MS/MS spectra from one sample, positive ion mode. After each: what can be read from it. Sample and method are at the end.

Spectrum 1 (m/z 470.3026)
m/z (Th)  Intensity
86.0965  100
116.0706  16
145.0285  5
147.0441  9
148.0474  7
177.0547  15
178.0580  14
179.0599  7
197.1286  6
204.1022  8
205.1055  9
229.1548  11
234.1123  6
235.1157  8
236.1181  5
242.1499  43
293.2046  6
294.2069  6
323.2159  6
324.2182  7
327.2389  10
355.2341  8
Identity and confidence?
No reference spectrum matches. No formula scored well. Low-mass fragments fit 116.0706 C5H10NO2+, 86.0965 C5H12N+. Possible markers: 86.0965 (leucine or isoleucine immonium). Retention 153 s.

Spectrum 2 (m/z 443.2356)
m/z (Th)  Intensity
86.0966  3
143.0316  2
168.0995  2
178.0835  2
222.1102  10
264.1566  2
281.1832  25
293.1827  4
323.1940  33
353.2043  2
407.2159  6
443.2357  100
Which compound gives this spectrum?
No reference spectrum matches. No formula scored well. Precursor loses 2 H2O to 407.2159, C6H10O5 to 281.1832. Low-mass fragments fit 86.0966 C5H12N+. Retention 153 s.

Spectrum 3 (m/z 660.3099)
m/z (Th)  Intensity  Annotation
111.0443  6  C6H7O2+
145.0286  28  C9H5O2+
147.0439  4  C9H7O2+
150.0915  25  C9H12NO+
177.0547  100  C10H9O3+
180.1020  29  C10H14NO2+
198.1120  9  C10H16NO3+
216.1232  13  C10H18NO4+
234.1126  61  C13H16NO3+
234.1338  6  C10H20NO5+
303.1700  12  C17H23N2O3+
305.1856  13  C17H25N2O3+
322.2124  8  C17H28N3O3+
400.2224  12  C22H30N3O4+
412.2227  7  C23H30N3O4+
430.2343  14  C23H32N3O5+
498.2583  10  C27H36N3O6+
576.2708  26  C32H38N3O7+ (CH8O4 lost)
588.2704  7  C33H38N3O7+ (H8O4 lost)
606.2819  30  C33H40N3O8+ (3 H2O lost)
642.3043  7  C33H44N3O10+ (H2O lost)
660.3106  14  C33H46N3O11+ precursor
Which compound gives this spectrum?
Ion C33H46N3O11+, likely [M+H]+ of C33H45N3O11; structure open. Estimated probability 0.75. Retention 154 s.
Structure candidates for C33H45N3O11 [M+H]+, most likely first: COc1cc(C=CC(=O)NCCCN(CCCCNCC(=O)C(O)C(O)C(O)CO)C(=O)C=Cc2ccc(O)c(OC)c2)ccc1O (in silico): 13%; other: 87%

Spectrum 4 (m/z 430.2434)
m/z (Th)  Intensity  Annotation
81.0701  7  C6H9+
84.0809  6  C5H10N+ tetrahydropyridinium (piperidine type)
99.0441  5  C5H7O2+
102.0914  6  C5H12NO+
115.0391  10  C5H7O3+
123.1169  20  C9H15+
159.0653  24  C7H11O4+
216.1233  100  C10H18NO4+
430.2430  38  C21H36NO8+ precursor
Best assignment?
[M+H]+ of C21H35NO8, probably COC(=O)CCC(=O)OCCN1C(C)(C)CC(OC(=O)CCC(=O)OC)CC1(C)C. Class: Carboxylic acids and derivatives. Estimated probability 0.78. Retention 157 s.
Structure candidates for C21H35NO8 [M+H]+, most likely first: COC(=O)CCC(=O)OCCN1C(C)(C)CC(OC(=O)CCC(=O)OC)CC1(C)C: 78%; other: 22%

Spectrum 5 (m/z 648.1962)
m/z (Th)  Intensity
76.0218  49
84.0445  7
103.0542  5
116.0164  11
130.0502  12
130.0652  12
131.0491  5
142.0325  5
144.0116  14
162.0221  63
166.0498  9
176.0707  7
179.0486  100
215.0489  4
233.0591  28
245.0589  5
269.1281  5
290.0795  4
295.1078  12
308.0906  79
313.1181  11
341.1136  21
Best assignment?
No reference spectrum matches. No formula scored well. Low-mass fragments fit 130.0652 C9H8N+, 130.0502 C5H8NO3+, 84.0445 C4H6NO+. Retention 157 s.

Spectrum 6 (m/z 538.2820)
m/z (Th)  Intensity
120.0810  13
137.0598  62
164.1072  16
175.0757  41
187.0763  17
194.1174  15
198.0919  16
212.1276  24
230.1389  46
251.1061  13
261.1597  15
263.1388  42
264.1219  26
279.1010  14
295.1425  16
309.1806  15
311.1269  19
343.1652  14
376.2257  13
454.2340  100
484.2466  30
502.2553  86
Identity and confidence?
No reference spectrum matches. No formula scored well. Low-mass fragments fit 120.0810 C8H10N+. Retention 159 s.

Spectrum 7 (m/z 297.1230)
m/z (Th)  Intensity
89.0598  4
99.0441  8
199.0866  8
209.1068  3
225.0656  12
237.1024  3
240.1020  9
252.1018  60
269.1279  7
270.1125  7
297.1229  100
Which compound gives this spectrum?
Reads as metal adduct ion. Estimated probability 0.56. Retention 159 s.

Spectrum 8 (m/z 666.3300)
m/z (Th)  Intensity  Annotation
86.0966  21  C5H12N+
91.0543  14  C7H7+
120.0810  48  C8H10N+
179.0815  21  C9H11N2O2+
192.0651  18  C10H10NO3+
197.1281  15  C10H17N2O2+
198.0914  19  C13H12NO+
209.0914  13  C10H13N2O3+
228.1034  25  C14H14NO2+
235.1074  13  C12H15N2O3+
244.1289  15  C10H18N3O4+
263.1391  100  C14H19N2O3+
292.1659  37  C15H22N3O3+
320.1607  28  C16H22N3O4+
322.1774  24  C16H24N3O4+
340.1869  30  C16H26N3O5+
350.1705  25  C17H24N3O5+
368.1826  27  C17H26N3O6+
531.2272  18  C22H35N4O11+
537.2349  19
549.2332  15
594.2573  16
What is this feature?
Best ion formula, uncertain: C31H48N5O11+. Estimated probability 0.67. Retention 160 s.

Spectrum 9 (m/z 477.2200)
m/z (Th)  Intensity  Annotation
86.0967  1  C5H12N+
116.0707  11  C5H10NO2+
120.0807  8  C8H10N+
177.0549  3  C10H9O3+
187.1441  14  C9H19N2O2+
201.0610  1  C5H13O8+
202.0840  2  C10H13NNaO2+
215.1392  6  C10H19N2O3+
256.0946  12  C13H15NNaO3+
263.1392  9  C14H19N2O3+
298.1404  3  C16H21NNaO3+
315.1673  27  C16H24N2NaO3+
327.1676  5  C17H24N2NaO3+
357.1790  33  C18H26N2NaO4+
441.2007  6
477.2211  100  C22H34N2NaO8+ precursor
Identity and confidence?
Ion C22H34N2NaO8+, likely [M+Na]+ of C22H34N2O8; structure open. Another ion of the same compound would help confirm this. Estimated probability 0.75. Retention 161 s.

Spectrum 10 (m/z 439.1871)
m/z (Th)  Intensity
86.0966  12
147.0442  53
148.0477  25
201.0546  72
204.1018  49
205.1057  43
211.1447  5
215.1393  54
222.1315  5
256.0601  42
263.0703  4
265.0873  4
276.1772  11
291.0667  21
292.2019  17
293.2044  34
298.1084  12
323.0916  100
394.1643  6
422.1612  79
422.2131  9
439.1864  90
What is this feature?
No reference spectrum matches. Candidate ion formulas, none certain: C19H32N2NaO6S+ (score 0.39, explains 97%). Precursor loses NH3 to 422.1612. Low-mass fragments fit 86.0966 C5H12N+. Retention 161 s.

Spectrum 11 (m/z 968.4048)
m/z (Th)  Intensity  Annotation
119.0492  10  C8H7O+
145.0285  21  C9H5O2+
147.0442  100  C9H7O2+
150.0912  18  C9H12NO+
175.0390  13  C10H7O3+
177.0547  81  C10H9O3+
180.1018  24  C10H14NO2+
198.1121  6  C10H16NO3+
203.1180  8  C12H15N2O+
204.1025  54  C12H14NO2+
207.0653  46  C11H11O4+
216.1234  7  C10H18NO4+
273.1593  9  C16H21N2O2+
275.1746  8  C16H23N2O2+
884.3662  11  C45H58NO17+ (C3H4N2O lost)
914.3690  13  C48H56N3O15+ (3 H2O lost)
968.4009  7  C48H62N3O18+ precursor
Identity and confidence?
Tentatively COc1cc(C=CC(=O)NCCc2ccc(O)cc2)ccc1OC1OC(CO)C(O)C(O)C1O or a related isomer (C24H29NO9, [2M+NH4]+). Another ion of the same compound would help confirm this. Estimated probability 0.51. Retention 162 s.

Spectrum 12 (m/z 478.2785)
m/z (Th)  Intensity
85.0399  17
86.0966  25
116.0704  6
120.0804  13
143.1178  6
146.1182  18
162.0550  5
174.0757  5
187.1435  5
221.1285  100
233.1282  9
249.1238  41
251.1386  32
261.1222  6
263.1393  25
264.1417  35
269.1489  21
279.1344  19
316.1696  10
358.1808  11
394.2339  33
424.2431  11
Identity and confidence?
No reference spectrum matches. No formula scored well. Low-mass fragments fit 146.1182 C7H16NO2+, 120.0804 C8H10N+, 116.0704 C5H10NO2+, 86.0966 C5H12N+, 85.0399 C3H5N2O+. Possible markers: 86.0966 (leucine or isoleucine immonium). Retention 163 s.

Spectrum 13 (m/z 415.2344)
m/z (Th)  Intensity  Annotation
86.0965  17  C5H12N+
183.1493  26  C10H19N2O+
188.0707  21  C11H10NO2+
205.0973  20  C11H13N2O2+
211.1440  19  C11H19N2O2+
302.1494  100  C16H20N3O3+
415.2349  22  C22H31N4O4+ precursor
Best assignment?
Tentatively CCC(C)C(N)C(=O)N1CCCC1C(=O)NC(Cc1c[nH]c2ccccc12)C(=O)O or a related isomer (C22H30N4O4, [M+H]+). Estimated probability 0.52. Retention 164 s.
Structure candidates for C22H30N4O4 [M+H]+, most likely first: CC(C)CC(N)C(=O)N1CCCC1C(=O)NC(Cc1c[nH]c2ccccc12)C(=O)O: 11%; CCC(C)C(N)C(=O)N1CCCC1C(=O)NC(Cc1c[nH]c2ccccc12)C(=O)O: 6%; other: 83%

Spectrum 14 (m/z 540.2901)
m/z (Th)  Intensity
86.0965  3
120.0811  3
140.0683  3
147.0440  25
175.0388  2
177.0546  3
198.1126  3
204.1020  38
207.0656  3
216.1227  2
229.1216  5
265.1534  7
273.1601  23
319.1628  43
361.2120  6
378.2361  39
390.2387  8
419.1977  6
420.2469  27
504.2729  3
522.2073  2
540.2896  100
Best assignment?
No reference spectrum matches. No formula scored well. Precursor loses C6H10O5 to 378.2361. Low-mass fragments fit 120.0811 C8H10N+, 86.0965 C5H12N+. Retention 166 s.

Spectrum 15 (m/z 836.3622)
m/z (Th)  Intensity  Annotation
145.0285  28  C9H5O2+
147.0441  23  C9H7O2+
175.0390  10  C10H7O3+
177.0546  100  C10H9O3+
203.1182  4  C12H15N2O+
204.1021  21  C12H14NO2+
207.0652  33  C11H11O4+
233.1280  6  C13H17N2O2+
234.1125  30  C13H16NO3+
248.1286  4  C14H18NO3+
275.1753  4  C16H23N2O2+
292.2013  7  C16H26N3O2+
304.2020  5  C17H26N3O2+
305.1858  5  C17H25N2O3+
322.2120  15  C17H28N3O3+
468.2490  10  C26H34N3O5+
498.2599  8  C27H36N3O6+
660.3145  4
836.3607  36  C43H54N3O14+ precursor
What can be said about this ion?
Ion C43H54N3O14+, likely [M+H]+ of C43H53N3O14; structure open. A better scan would help confirm this. Estimated probability 0.75. Retention 166 s.

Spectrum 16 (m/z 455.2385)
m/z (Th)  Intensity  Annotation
86.0966  27  C5H12N+
91.0540  6  C7H7+
116.0705  6  C5H10NO2+
120.0807  24  C8H10N+
140.0682  28
146.1176  13  C7H16NO2+
171.0807  13  C12H11O+
198.0916  25  C13H12NO+
199.1806  13  C11H23N2O+
224.1282  15  C12H18NO3+
227.1756  14  C12H23N2O2+
229.1547  38  C11H21N2O3+
230.1178  6  C14H16NO2+
246.1136  6  C14H16NO3+
264.1228  13  C14H18NO4+
272.1484  6  C13H22NO5+
293.1850  11  C16H25N2O3+
311.1747  17  C19H23N2O2+
371.1968  100  C21H27N2O4+ (CH8O4 lost)
401.2064  12  C22H29N2O5+ (3 H2O lost)
419.2180  40  C22H31N2O6+ (2 H2O lost)
437.2296  7  C22H33N2O7+ (H2O lost)
What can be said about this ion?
Best ion formula, uncertain: C22H35N2O8+. A better scan would help confirm this. Estimated probability 0.73. Retention 167 s.

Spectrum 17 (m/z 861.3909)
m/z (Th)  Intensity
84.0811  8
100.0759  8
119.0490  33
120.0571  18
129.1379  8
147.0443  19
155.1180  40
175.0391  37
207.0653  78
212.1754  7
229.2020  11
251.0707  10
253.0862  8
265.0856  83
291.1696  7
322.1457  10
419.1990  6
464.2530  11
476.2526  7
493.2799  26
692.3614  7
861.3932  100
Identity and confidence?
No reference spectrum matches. No formula scored well. Low-mass fragments fit 129.1379 C7H17N2+, 100.0759 C5H10NO+, 84.0811 C5H10N+. Retention 167 s.

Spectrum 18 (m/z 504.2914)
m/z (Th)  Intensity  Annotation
85.0284  8  C4H5O2+
86.0965  86  C5H12N+
116.0707  63  C5H10NO2+
120.0808  5  C8H10N+
125.0474  4
127.0387  7  C6H7O3+
128.1070  67  C7H14NO+
145.0285  11  C9H5O2+
177.0546  51  C10H9O3+
199.1806  10  C11H23N2O+
212.1287  19  C11H18NO3+
227.1752  8  C12H23N2O2+
230.1387  9  C11H20NO4+
241.1909  64  C13H25N2O2+
248.1491  10  C11H22NO5+
263.1389  100  C14H19N2O3+
269.1859  49  C14H25N2O3+
277.1909  9  C16H25N2O2+
305.1865  9
325.2122  17  C17H29N2O4+
384.2487  5  C19H34N3O5+
420.2458  9
Identity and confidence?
Ion C23H42N3O9+, likely [M+H]+ of C23H41N3O9; structure open. Estimated probability 0.79. Retention 168 s.

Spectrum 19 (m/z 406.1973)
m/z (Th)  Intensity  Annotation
86.0965  43  C5H12N+
98.0604  3  C5H8NO+
112.0759  11  C6H10NO+
114.0550  3  C5H8NO2+
116.0705  17  C5H10NO2+
117.0739  9
118.0863  22  C5H12NO2+
126.0915  11  C7H12NO+
130.0861  15  C6H12NO2+
132.1017  14  C6H14NO2+
138.0547  13  C7H8NO2+
150.0555  5  C8H8NO2+
166.0503  13  C8H8NO3+
168.1384  14  C10H18NO+
193.0609  39  C9H9N2O3+
194.0644  3
214.1428  4  C11H20NO3+
241.1551  62  C12H21N2O3+
406.1958  100  C20H28N3O6+ precursor
Annotation?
Ion C20H28N3O6+, likely [M+H]+ of C20H27N3O6; structure open. Estimated probability 0.85. Retention 171 s.

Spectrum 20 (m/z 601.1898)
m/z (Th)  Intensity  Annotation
147.0441  1  C9H7O2+
167.0307  1  C6H8NaO4+
177.0551  2  C10H9O3+
181.0496  6  C9H9O4+
202.0605  2  C10H11NaO3+•
217.0471  2  C10H10NaO4+
232.0710  17  C11H13NaO4+•
233.0797  4
246.0500  1
391.1000  10  C17H20NaO9+
570.1702  2  C27H31NaO12+•
601.1897  100  C28H34NaO13+ precursor
Which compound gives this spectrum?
Ion C28H34NaO13+, likely [M+Na]+ of C28H34O13; structure open. A better scan would help confirm this. Estimated probability 0.88. Retention 172 s.
Structure candidates for C28H34O13 [M+Na]+, most likely first: COc1cc(C=CC(=O)OCC2OC(Oc3c(OC)cc(C=CCO)cc3OC)C(O)C(O)C2O)cc(OC)c1O (in silico): 15%; other: 85%

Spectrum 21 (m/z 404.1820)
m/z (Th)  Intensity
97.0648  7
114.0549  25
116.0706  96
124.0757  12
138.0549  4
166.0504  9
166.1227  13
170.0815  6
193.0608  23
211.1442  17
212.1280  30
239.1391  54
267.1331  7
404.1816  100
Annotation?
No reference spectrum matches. Candidate ion formulas, none certain: C20H26N3O6+ (score 0.71, explains 100%). The first would be C20H25N3O6 as [M+H]+. If C20H26N3O6+: main product ions: 267.1331 C13H19N2O4+, 239.1391 C12H19N2O3+, 212.1280 C11H18NO3+, 211.1442 C11H19N2O2+, 193.0608 C9H9N2O3+, 170.0815 C8H12NO3+, 166.1227 C10H16NO+, 166.0504 C8H8NO3+, 138.0549 C7H8NO2+, 124.0757 C7H10NO+, 116.0706 C5H10NO2+, 114.0549 C5H8NO2+, 97.0648 C6H9O+. Retention 172 s.

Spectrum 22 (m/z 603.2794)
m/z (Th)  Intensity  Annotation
85.0286  7  C4H5O2+
86.0965  5  C5H12N+
97.0285  6  C5H5O2+
105.0699  7  C8H9+
120.0808  68  C8H10N+
132.1019  5  C6H14NO2+
134.0966  14  C9H12N+
144.0808  10  C10H10N+
162.0915  100  C10H12NO+
171.0805  4  C12H11O+
198.0920  12  C13H12NO+
210.1122  11  C11H16NO3+
246.1122  5  C14H16NO3+
275.1757  7  C16H23N2O2+
279.1700  28  C15H23N2O3+
321.1808  60  C17H25N2O4+
357.1813  49
359.1966  5  C20H27N2O4+
387.1920  6
405.2045  8
Which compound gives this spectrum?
Best ion formula, uncertain: C27H43N2O13+. Estimated probability 0.59. Retention 173 s.

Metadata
Sample origin: Zea mays
MS platform: Q-Exactive
Preparation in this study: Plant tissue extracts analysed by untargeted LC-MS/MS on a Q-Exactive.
Time: time point T4
Material: seed
Treatment: uninoculated control
Title: Corn Time Laps II
Keywords: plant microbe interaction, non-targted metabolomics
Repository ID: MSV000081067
